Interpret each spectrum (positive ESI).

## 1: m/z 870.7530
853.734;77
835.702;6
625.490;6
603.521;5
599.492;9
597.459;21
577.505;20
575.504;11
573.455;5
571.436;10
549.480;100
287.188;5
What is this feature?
Composition C55H100NO6+; not identified further. RT 27.1 min.

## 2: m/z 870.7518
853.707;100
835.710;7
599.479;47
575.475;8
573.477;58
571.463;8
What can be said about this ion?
Tentative composition C55H100NO6+. RT 26.8 min.

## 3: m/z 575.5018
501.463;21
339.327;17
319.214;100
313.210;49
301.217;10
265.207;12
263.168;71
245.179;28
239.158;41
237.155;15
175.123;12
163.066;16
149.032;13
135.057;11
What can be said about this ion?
Composition C37H67O4+; not identified further. A better scan would help confirm this. Much of the strong signal is not assigned to this ion. RT 27.3 min.

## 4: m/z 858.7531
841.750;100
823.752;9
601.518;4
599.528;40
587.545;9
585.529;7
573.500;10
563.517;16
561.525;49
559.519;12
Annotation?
Tentative composition C54H100NO6+. RT 27.0 min.
Fragment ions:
561.525 C37H69O3+
599.528 C39H69NO3+•
601.518 C39H69O4+
841.750 C54H99NO5+•

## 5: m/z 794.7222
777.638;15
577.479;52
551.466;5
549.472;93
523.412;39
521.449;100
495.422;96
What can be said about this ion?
Tentative composition C49H96NO6+. Much of the strong signal is not assigned to this ion. RT 27.1 min.

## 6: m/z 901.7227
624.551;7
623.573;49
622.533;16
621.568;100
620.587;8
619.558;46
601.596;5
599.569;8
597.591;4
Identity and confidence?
Composition C57H98NaO6+; not identified further. A better scan would help confirm this. RT 26.9 min.

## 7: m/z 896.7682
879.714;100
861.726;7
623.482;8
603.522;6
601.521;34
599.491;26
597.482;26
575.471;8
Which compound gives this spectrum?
Composition C57H102NO6+; not identified further. Much of the strong signal is not assigned to this ion. RT 27.0 min.

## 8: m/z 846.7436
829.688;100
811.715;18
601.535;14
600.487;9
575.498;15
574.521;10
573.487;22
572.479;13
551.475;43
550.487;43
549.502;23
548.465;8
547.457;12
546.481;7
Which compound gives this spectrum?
Composition C53H98NO6+; not identified further. What was isolated is the M+2 isotope of that ion. RT 26.9 min.

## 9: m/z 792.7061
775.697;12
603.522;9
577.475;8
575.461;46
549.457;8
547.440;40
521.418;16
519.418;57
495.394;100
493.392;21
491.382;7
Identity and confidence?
Tentative composition C49H94NO6+. RT 26.7 min.

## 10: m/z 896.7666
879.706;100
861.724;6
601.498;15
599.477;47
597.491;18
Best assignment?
Tentative composition C57H102NO6+. Much of the strong signal is not assigned to this ion. RT 26.9 min.

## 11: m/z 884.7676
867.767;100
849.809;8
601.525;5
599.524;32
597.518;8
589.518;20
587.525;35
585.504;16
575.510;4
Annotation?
Composition C56H102NO6+; not identified further. Likely class: Glycerolipids. A better scan would help confirm this. RT 27.1 min.
Fragment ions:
587.525 C35H71O6+
589.518 C38H69O4+
599.524 C36H71O6+
867.767 C56H101NO5+•

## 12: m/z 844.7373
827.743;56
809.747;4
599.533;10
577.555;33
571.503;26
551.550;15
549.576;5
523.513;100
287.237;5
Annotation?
Tentative composition C53H98NO6+. RT 27.1 min.

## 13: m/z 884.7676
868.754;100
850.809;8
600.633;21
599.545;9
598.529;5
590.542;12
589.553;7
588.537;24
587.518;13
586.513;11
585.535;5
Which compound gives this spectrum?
Tentative composition C56H102NO6+. RT 27.1 min.
Fragment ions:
589.553 C39H73O3+
590.542 C42H70O+•
868.754 C56H100O6+•

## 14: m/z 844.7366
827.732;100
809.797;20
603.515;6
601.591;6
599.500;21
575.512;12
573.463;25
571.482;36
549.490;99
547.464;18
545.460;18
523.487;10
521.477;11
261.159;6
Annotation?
Composition C53H98NO6+; not identified further. RT 27.0 min.

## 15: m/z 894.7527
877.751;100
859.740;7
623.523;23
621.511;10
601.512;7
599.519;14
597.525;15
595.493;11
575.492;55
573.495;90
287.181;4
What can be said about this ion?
Tentative composition C57H100NO6+. RT 26.7 min.
Fragment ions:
575.492 C36H65NO4+•
595.493 C36H67O6+
597.525 C40H69O3+
623.523 C38H71O6+
877.751 C57H99NO5+•

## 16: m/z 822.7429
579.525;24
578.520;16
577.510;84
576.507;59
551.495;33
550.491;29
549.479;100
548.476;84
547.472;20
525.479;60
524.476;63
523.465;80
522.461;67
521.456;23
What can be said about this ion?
Composition C51H98NO6+; not identified further. What was isolated is the M+2 isotope of that ion. RT 27.2 min.

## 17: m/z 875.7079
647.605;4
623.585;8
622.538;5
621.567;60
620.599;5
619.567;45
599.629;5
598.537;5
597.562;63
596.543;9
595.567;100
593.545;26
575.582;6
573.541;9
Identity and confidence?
Tentative composition C55H96NaO6+. RT 26.8 min.
Fragment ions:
573.541 C42H69+
595.567 C38H75O4+
597.562 C41H73O2+
619.567 C40H75O4+

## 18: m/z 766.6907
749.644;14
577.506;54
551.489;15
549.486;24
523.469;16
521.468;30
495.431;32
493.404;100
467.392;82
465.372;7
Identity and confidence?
Composition C47H92NO6+; not identified further. Much of the strong signal is not assigned to this ion. RT 26.7 min.

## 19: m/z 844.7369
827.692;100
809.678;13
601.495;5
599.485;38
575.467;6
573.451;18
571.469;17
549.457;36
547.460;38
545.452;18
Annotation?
Composition C53H98NO6+; not identified further. A better scan would help confirm this. RT 26.8 min.

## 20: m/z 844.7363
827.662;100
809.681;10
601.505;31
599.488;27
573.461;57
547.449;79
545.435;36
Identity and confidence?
Composition C53H98NO6+; not identified further. Much of the strong signal is not assigned to this ion. RT 26.7 min.

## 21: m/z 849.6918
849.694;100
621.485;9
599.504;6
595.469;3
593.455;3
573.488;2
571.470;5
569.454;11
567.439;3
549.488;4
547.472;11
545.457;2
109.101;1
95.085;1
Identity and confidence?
Tentative composition C53H94NaO6+. RT 26.8 min.
Fragment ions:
95.085 C7H11+
109.101 C8H13+
545.457 C35H61O4+
547.472 C35H63O4+
549.488 C35H65O4+
569.454 C35H62NaO4+
573.488 C37H65O4+
593.455 C37H62NaO4+
595.469 C37H64NaO4+
599.504 C39H67O4+
621.485 C39H66NaO4+
849.694 precursor

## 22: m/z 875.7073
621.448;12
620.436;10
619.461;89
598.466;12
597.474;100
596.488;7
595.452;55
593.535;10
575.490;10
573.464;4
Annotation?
Composition C55H96NaO6+; not identified further. A better scan would help confirm this. RT 27.0 min.

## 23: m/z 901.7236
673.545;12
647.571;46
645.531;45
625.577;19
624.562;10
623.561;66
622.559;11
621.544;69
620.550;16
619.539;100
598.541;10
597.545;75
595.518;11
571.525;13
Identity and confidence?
Composition C57H98NaO6+; not identified further. Likely class: Glycerolipids. A better scan would help confirm this. RT 27.0 min.
Fragment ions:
571.525 C42H67+
597.545 C37H73O5+
623.561 C39H75O5+
625.577 C39H77O5+
647.571 C43H76NaO2+

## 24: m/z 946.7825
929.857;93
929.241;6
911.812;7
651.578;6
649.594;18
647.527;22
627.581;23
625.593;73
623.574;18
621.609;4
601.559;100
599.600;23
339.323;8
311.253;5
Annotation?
Tentative composition C61H104NO6+. Likely class: Glycerolipids. RT 26.9 min.
Fragment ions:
599.600 C41H77NO+•
601.559 C43H71N+•
623.574 C43H75O2+
625.593 C43H77O2+
647.527 C43H69NO3+•
649.594 C45H77O2+

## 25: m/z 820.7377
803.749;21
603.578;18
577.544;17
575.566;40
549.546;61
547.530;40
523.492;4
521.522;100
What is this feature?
Composition C51H98NO6+; not identified further. A better scan would help confirm this. RT 27.1 min.

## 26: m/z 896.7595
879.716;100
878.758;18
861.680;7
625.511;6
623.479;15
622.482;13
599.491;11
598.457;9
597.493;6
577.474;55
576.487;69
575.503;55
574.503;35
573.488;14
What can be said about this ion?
Composition C57H100NO6+; not identified further. What was isolated is the M+2 isotope of that ion. RT 26.7 min.

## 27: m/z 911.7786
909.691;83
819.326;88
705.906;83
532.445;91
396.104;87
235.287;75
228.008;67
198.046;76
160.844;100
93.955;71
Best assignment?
Tentative composition C57H103N2O6+. This ion alone may not settle the call. RT 26.9 min.

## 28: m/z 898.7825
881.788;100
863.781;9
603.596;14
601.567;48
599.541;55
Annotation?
Tentative composition C57H104NO6+. A better scan would help confirm this. RT 27.3 min.

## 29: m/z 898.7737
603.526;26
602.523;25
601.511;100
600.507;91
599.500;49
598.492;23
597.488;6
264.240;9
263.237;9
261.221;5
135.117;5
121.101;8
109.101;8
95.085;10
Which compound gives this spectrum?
Composition C57H102NO6+; not identified further. What was isolated is the M+2 isotope of that ion. RT 26.9 min.

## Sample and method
Sample origin: Homo sapiens
Mass spectrometer: LTQ Velos ETD
Material: blood plasma
Method: LC-MS/MS lipidomics positive mode
Clinical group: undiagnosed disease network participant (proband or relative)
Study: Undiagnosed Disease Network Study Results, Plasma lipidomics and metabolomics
